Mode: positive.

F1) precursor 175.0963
57.0340 7 C3H5O+
59.0496 8 C3H7O+
60.0560 2
64.0162 11
69.0338 5 C4H5O+
70.0655 3
71.0495 3
76.0759 5
80.9480 20
81.0335 2
87.0441 100 C4H7O2+
92.9000 7
99.0443 3
100.0758 4
104.0706 10
109.0285 4
116.0704 3
128.0706 6
133.9268 10
140.0027 3
146.0811 8
148.0968 21
149.0079 6
150.0070 3
151.9376 30
158.0664 2
158.0812 8
169.9485 3
Call: C8H15O4+; most likely C8H14O4 as [M+H]+. No structure assigned. Eluted at 30 s.
Structure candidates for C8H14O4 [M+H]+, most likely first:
Fructone, CCOC(=O)CC1(C)OCCO1 (35%)
propyl 1,4-dioxane-2-carboxylate, CCCOC(=O)C1COCCO1 (13%)
propan-2-yl 1,4-dioxane-2-carboxylate, CC(C)OC(=O)C1COCCO1 (4%)
other (48%)

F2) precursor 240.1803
89.0597 82 C4H9O2+
90.0630 3
107.0703 6 C4H11O3+ (piece *OCCOCCO)
133.0859 42
134.0893 2
142.9388 2
151.0966 6 C6H15O4+ (piece *OCCOCCOCCO)
176.0323 3
177.1121 8 C8H17O4+
180.8940 2
194.0427 4
195.1227 100 C8H19O5+
196.1264 4
Call: [M+NH4]+ of C10H22O5, probably 3,6,9,12-Tetraoxatetradecan-1-ol, CCOCCOCCOCCOCCO. Likely class: Organooxygen compounds. Eluted at 30 s.
Structure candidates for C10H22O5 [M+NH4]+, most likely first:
3,6,9,12-Tetraoxatetradecan-1-ol, CCOCCOCCOCCOCCO (73%)
other (27%)

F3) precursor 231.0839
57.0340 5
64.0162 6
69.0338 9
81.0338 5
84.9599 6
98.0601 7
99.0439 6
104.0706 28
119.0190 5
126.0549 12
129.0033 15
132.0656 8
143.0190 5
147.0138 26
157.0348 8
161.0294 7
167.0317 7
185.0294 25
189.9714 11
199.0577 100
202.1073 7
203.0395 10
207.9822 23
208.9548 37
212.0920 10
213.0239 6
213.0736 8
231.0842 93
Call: Best ion formula, uncertain: C8H16NaO6+. This scan alone may not settle the call. Eluted at 31 s.

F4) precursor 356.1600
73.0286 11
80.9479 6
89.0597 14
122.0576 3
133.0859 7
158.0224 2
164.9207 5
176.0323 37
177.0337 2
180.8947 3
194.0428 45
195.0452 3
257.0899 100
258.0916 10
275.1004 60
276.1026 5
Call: Low-mass fragments fit 89.0597 C4H9O2+, 73.0286 C3H5O2+. Eluted at 31 s.

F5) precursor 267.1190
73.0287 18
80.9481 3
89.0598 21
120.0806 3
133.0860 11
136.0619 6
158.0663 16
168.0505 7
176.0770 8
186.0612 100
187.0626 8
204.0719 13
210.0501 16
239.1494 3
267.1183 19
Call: Low-mass fragments fit 136.0619 C5H6N5+, 89.0598 C4H9O2+, 73.0287 C3H5O2+. Commonly read as 89.0598 (polyethylene glycol unit), though other structures fit. Eluted at 32 s.

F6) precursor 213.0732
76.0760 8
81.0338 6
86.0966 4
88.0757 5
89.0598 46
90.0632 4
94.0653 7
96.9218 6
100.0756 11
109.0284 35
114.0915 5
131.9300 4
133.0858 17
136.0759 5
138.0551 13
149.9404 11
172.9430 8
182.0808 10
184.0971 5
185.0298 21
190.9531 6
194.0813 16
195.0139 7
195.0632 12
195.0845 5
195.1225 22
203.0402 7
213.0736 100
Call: Best ion formula, uncertain: C8H14NaO5+. This scan alone may not settle the call. Eluted at 32 s.

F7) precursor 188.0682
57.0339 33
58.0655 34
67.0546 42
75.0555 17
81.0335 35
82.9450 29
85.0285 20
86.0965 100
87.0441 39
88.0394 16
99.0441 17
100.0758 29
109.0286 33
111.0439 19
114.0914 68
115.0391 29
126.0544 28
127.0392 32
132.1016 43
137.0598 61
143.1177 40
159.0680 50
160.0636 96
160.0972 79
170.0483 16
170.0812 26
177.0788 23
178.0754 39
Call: The ion is C9H11NNaO2+. This ion alone may not settle the call. Eluted at 32 s.

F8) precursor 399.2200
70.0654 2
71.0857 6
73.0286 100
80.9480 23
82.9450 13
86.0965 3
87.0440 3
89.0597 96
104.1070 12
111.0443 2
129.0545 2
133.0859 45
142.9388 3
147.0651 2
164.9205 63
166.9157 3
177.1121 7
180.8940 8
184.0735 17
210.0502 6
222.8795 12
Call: Low-mass fragments fit 104.1070 C5H14NO+, 89.0597 C4H9O2+, 73.0286 C3H5O2+, 71.0857 C5H11+. Commonly read as 89.0597 (polyethylene glycol unit), though other structures fit. Eluted at 32 s.

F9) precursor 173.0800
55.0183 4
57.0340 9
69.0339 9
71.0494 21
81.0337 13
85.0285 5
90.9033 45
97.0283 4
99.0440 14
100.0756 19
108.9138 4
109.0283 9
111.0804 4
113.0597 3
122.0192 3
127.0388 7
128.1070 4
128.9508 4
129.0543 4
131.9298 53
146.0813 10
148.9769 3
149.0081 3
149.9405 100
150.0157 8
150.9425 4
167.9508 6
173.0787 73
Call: Low-mass fragments fit 127.0388 C6H7O3+, 100.0756 C5H10NO+, 99.0440 C5H7O2+, 81.0337 C5H5O+, 71.0494 C4H7O+, 69.0339 C4H5O+, 57.0340 C3H5O+. Eluted at 33 s.

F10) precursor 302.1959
57.0705 3
70.0656 3 C4H8N+
80.9481 11
81.0701 3
82.9452 5
84.0811 3 C5H10N+ tetrahydropyridinium (piperidine type)
85.0648 6 C5H9O+
86.0965 7 C5H12N+
102.0913 3 C5H12NO+
122.0582 3
123.1170 4 C9H15+
145.0496 18 C6H9O4+ (piece *CCOC(=O)CCC(=O)O)
162.0763 25 C6H12NO4+
164.9207 5
202.1073 79 C9H16NO4+
203.0522 5
203.1108 4
238.0225 2
302.1955 100 C15H28NO5+ (precursor)
Call: [M+H]+ of C15H27NO5, probably CC1(C)CC(O)CC(C)(C)N1CCOC(=O)CCC(=O)O. Eluted at 33 s.
Structure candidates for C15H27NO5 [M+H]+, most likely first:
CC1(C)CC(O)CC(C)(C)N1CCOC(=O)CCC(=O)O (71%)
other (29%)

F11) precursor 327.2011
73.0287 3
80.9480 14
82.9450 2
86.0965 2
87.0442 5 C4H7O2+
89.0597 100 C4H9O2+ (piece *CCOCCO)
104.1070 8
107.0702 2
133.0859 55
164.9208 6
177.1123 11 C8H17O4+ (piece *CCOCCOCCOCCO)
184.0734 8
280.8853 4
283.1749 5 C12H27O7+
298.8957 2
327.1979 4 C14H31O8+ (precursor)
Call: [M+H]+ of C14H30O8, probably heptaethylene glycol, OCCOCCOCCOCCOCCOCCOCCO. Eluted at 34 s.
Structure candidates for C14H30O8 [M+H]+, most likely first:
heptaethylene glycol, OCCOCCOCCOCCOCCOCCOCCO (72%)
other (28%)

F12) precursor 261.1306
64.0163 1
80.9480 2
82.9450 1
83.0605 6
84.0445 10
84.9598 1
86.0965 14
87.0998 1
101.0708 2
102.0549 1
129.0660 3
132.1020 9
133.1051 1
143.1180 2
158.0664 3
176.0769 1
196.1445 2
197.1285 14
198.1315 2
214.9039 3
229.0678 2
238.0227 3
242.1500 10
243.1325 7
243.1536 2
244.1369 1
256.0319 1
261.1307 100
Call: Low-mass fragments fit 143.1180 C7H15N2O+, 132.1020 C6H14NO2+, 129.0660 C5H9N2O2+, 102.0549 C4H8NO2+, 101.0708 C4H9N2O+, 86.0965 C5H12N+, 84.0445 C4H6NO+, 83.0605 C4H7N2+. Commonly read as 86.0965 (leucine or isoleucine immonium), 84.0445 (glutamate or glutamine fragment), though other structures fit. Eluted at 34 s.

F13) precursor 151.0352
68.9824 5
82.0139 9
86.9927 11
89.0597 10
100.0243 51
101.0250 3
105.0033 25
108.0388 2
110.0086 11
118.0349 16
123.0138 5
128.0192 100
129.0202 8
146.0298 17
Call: Reads as magnesium adduct ion (MgC5H7N2O2+). Eluted at 35 s.

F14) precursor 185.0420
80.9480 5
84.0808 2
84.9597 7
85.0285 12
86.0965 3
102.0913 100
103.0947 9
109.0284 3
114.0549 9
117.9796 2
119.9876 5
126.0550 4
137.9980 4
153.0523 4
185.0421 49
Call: Best ion formula, uncertain: C6H10NaO5+. This scan alone may not settle the call. Much of the strong signal is not assigned to this ion. Eluted at 35 s.

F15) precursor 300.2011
64.0162 15
70.0654 8
72.0812 2
80.9480 19
82.9451 2
86.0967 5
87.0441 100 C4H7O2+
88.0476 2
89.0597 50 C4H9O2+ (piece *CCOCCO)
131.0704 21 C6H11O3+
133.0859 30
164.9213 8
177.1126 6
180.8944 25
187.1083 5
219.1228 35 C10H19O5+
237.1336 11 C10H21O6+ (piece *OCCOCCOCCOCCOCCO)
283.1743 21 C12H27O7+
Call: [M+NH4]+ of C12H26O7, probably Hexaethylene glycol, OCCOCCOCCOCCOCCOCCO. Likely class: Organooxygen compounds. Eluted at 36 s.
Structure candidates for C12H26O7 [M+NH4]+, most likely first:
Hexaethylene glycol, OCCOCCOCCOCCOCCOCCO (79%)
other (21%)

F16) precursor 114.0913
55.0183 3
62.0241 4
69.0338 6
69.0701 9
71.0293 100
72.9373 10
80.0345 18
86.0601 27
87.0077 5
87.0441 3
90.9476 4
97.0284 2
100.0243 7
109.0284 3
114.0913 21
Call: Best ion formula, uncertain: C6H12NO+. Much of the strong signal is not assigned to this ion. Eluted at 36 s.

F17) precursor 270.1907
64.0164 3
80.9479 13
82.9450 8
84.9600 4
87.0441 52 C4H7O2+
89.0599 3
109.0285 5 C6H5O2+
127.0389 3
131.0705 4 C6H11O3+
164.9205 21
175.0966 100 C8H15O4+
176.1005 3
190.9889 4
191.0401 3
193.1070 10 C8H17O5+
206.9220 3
224.9324 9
239.0892 4
242.9498 3
Call: C11H28NO6+; most likely C11H24O6 as [M+NH4]+. No structure assigned. This scan alone may not settle the call. Eluted at 37 s.

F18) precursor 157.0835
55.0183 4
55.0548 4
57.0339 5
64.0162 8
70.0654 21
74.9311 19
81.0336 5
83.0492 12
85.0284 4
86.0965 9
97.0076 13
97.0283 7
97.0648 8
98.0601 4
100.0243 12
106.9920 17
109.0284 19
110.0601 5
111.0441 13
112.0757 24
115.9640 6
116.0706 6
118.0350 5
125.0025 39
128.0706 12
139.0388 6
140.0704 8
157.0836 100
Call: Low-mass fragments fit 128.0706 C6H10NO2+, 116.0706 C5H10NO2+, 112.0757 C6H10NO+, 111.0441 C6H7O2+, 110.0601 C6H8NO+, 98.0601 C5H8NO+, 97.0283 C5H5O2+, 85.0284 C4H5O2+, 83.0492 C5H7O+, 81.0336 C5H5O+. Eluted at 37 s.

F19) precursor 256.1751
58.0657 13
80.9480 82
82.9450 31
84.9598 4
86.0966 5
87.0441 62 C4H7O2+
89.0597 55 C4H9O2+
109.0648 8 C7H9O+
133.0859 41
135.0807 5 C9H11O+
138.9061 4
140.9034 5
142.0474 5
175.0965 100 C8H15O4+
177.1123 4 C8H17O4+
185.0662 5
193.1072 5 C8H17O5+
208.9551 5
209.9561 28
210.9522 56
211.1053 9
213.0602 10
225.0734 15
231.0721 5
233.0334 5
233.9684 9
239.0901 9
239.1491 35 C10H23O6+
Call: Likely pentaethylene glycol, OCCOCCOCCOCCOCCO or a close isomer (C10H22O6, [M+NH4]+). Eluted at 37 s.
Structure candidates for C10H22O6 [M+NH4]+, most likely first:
pentaethylene glycol, OCCOCCOCCOCCOCCO (41%)
other (59%)

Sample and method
Source given for the study: environmental samples
Mass spectrometer: Q Exactive
Study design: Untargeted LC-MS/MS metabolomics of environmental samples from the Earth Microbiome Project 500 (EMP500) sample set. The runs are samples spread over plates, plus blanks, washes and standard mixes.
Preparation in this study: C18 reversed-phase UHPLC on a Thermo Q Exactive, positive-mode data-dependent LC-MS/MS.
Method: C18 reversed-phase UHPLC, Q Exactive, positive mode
Dataset: EMP 500 Metabolomics
